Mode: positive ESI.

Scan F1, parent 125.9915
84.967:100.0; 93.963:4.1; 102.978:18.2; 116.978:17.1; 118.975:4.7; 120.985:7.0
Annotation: Likely inorganic or metal-containing ion. Confidence 0.80. It comes off at 529 s.

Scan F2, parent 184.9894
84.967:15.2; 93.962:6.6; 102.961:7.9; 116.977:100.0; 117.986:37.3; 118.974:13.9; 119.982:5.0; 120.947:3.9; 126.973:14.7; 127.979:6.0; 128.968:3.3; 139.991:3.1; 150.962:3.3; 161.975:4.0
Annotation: Likely inorganic or metal-containing ion. Confidence 0.80. It comes off at 531 s.

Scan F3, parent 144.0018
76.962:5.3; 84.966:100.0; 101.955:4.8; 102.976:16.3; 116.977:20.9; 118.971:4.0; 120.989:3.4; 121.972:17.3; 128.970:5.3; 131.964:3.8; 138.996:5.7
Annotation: Likely inorganic or metal-containing ion. Confidence 0.80. It comes off at 531 s.

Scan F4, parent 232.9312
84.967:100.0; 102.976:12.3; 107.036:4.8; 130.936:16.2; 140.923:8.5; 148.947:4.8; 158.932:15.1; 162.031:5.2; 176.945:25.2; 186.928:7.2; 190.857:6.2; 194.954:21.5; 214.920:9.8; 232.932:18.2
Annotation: Likely inorganic or metal-containing ion. This scan alone may not settle the call. Confidence 0.78. It comes off at 533 s.

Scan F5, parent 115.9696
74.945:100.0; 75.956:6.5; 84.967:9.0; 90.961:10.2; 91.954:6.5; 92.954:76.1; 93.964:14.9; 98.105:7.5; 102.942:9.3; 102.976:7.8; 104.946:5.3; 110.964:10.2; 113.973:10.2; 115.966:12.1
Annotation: Likely inorganic or metal-containing ion. Confidence 0.80. It comes off at 534 s.

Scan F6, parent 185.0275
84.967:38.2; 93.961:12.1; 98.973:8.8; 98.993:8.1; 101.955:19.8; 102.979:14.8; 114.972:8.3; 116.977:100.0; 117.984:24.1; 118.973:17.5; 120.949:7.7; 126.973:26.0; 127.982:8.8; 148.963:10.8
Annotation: Likely inorganic or metal-containing ion. This scan alone may not settle the call. Confidence 0.78. It comes off at 537 s.

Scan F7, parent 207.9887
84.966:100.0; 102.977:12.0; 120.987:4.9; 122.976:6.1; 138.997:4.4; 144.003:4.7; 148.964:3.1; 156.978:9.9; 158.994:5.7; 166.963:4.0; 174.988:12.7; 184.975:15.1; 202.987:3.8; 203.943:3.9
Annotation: Likely inorganic or metal-containing ion. Confidence 0.80. It comes off at 551 s.

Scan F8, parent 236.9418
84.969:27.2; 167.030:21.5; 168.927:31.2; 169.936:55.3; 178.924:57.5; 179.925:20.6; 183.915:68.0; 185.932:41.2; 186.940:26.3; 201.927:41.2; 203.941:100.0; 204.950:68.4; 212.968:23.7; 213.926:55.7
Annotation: Likely inorganic or metal-containing ion. Confidence 0.80. It comes off at 554 s.

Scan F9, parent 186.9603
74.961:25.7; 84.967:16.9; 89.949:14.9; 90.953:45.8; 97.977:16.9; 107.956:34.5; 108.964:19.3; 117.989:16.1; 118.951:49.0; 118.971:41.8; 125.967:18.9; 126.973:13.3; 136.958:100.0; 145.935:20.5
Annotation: Likely inorganic or metal-containing ion. This scan alone may not settle the call. Confidence 0.78. It comes off at 556 s.

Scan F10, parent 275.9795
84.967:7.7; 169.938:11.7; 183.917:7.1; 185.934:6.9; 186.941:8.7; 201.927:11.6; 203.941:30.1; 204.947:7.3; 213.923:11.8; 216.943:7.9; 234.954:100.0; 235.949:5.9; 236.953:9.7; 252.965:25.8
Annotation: Likely inorganic or metal-containing ion. Confidence 0.80. It comes off at 558 s.

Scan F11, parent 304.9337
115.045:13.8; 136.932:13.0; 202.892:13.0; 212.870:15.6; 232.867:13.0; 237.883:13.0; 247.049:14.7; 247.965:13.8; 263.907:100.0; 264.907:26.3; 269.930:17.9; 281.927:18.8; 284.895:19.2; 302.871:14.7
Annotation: Likely inorganic or metal-containing ion. This scan alone may not settle the call. Confidence 0.77. It comes off at 558 s.

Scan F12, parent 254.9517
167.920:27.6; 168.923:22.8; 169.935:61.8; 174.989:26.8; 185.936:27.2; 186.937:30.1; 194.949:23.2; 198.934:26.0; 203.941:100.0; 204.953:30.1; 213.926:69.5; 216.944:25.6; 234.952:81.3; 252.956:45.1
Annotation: Likely inorganic or metal-containing ion. This scan alone may not settle the call. Confidence 0.76. It comes off at 562 s.

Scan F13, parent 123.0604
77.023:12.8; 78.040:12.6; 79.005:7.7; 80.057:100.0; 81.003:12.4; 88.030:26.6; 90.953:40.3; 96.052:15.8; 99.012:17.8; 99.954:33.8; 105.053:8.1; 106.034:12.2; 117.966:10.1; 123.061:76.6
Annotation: Mass differences fit NH3 to 106.034, CH3NO to 78.040. No formula scored well. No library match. It comes off at 567 s.

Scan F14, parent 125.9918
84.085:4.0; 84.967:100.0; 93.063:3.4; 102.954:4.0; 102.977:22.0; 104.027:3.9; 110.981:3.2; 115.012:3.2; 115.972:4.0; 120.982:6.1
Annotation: Likely inorganic or metal-containing ion. Confidence 0.80. It comes off at 568 s.

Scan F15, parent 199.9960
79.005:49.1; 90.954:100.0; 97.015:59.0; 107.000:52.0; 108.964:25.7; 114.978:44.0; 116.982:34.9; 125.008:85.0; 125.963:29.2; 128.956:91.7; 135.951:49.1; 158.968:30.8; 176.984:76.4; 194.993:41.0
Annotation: Likely inorganic or metal-containing ion. Confidence 0.80. It comes off at 571 s.

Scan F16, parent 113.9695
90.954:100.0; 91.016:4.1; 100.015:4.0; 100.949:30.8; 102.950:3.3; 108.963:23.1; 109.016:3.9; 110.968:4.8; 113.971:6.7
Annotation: Likely inorganic or metal-containing ion. This scan alone may not settle the call. Confidence 0.71. It comes off at 571 s.

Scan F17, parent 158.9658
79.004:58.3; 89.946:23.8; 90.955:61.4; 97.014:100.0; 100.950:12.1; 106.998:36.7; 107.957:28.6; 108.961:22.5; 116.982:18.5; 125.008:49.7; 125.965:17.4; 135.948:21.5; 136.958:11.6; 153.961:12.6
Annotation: Likely inorganic or metal-containing ion. Confidence 0.80. It comes off at 572 s.

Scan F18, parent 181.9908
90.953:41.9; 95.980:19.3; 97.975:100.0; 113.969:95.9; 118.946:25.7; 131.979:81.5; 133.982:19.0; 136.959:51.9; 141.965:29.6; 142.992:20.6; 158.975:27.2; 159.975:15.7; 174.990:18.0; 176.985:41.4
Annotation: Likely inorganic or metal-containing ion. Confidence 0.80. It comes off at 575 s.

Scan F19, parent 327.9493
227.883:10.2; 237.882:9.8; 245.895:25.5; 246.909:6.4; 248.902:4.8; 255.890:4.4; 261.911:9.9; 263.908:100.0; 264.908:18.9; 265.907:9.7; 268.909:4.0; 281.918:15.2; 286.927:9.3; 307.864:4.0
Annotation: Likely inorganic or metal-containing ion. Confidence 0.80. It comes off at 577 s.

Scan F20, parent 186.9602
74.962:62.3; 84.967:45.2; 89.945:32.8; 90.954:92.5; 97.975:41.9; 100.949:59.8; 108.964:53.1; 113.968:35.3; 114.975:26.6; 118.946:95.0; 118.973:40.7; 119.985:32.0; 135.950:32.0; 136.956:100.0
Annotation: Likely inorganic or metal-containing ion. Confidence 0.80. It comes off at 587 s.

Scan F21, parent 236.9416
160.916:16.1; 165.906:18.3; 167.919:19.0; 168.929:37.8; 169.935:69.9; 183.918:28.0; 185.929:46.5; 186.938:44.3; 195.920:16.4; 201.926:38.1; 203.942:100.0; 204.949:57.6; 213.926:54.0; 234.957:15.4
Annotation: Likely inorganic or metal-containing ion. Confidence 0.80. It comes off at 587 s.

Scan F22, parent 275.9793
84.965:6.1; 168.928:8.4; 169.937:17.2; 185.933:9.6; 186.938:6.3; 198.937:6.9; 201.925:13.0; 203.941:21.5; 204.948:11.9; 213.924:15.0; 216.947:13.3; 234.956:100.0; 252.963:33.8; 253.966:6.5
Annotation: Likely inorganic or metal-containing ion. Confidence 0.80. It comes off at 589 s.

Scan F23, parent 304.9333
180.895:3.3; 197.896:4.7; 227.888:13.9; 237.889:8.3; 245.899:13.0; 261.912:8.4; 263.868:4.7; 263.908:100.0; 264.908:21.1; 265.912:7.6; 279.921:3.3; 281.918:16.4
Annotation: Likely inorganic or metal-containing ion. Confidence 0.80. It comes off at 592 s.

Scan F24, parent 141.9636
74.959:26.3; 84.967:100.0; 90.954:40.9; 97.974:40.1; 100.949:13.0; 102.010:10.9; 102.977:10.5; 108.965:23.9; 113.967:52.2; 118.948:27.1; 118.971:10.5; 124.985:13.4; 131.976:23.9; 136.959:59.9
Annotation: Likely inorganic or metal-containing ion. Confidence 0.80. It comes off at 592 s.

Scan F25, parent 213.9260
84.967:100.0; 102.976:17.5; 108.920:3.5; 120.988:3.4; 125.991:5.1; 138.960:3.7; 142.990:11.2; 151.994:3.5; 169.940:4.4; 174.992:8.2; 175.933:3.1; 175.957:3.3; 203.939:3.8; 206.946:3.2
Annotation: Likely inorganic or metal-containing ion. Confidence 0.80. It comes off at 592 s.

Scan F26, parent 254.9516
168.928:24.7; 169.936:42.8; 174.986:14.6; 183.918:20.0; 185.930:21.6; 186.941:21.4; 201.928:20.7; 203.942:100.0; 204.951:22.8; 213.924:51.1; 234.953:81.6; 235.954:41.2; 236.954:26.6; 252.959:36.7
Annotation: Likely inorganic or metal-containing ion. Confidence 0.80. It comes off at 595 s.

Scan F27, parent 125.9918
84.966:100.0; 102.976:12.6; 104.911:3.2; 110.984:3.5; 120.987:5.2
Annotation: Likely inorganic or metal-containing ion. Confidence 0.80. It comes off at 600 s.

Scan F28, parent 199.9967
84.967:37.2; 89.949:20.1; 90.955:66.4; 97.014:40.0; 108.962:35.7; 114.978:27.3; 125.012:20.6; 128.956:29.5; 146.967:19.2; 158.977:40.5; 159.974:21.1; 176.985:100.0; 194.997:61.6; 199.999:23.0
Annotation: Likely inorganic or metal-containing ion. Confidence 0.80. It comes off at 606 s.

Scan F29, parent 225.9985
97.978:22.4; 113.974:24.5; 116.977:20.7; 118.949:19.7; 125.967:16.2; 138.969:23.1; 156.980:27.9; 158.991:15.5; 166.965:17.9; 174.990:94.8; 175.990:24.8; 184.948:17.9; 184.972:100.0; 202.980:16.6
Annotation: Candidate ion formulas, none certain: C9H8NO2S2+, score 0.36. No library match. It comes off at 616 s.

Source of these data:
Acquired on: impact
Method: organic extract, LC-MS positive
Run type: pooled QC
Title: Leishmania major ear infection Apr 2017
Keywords: cutaneous leishmaniasis, ear
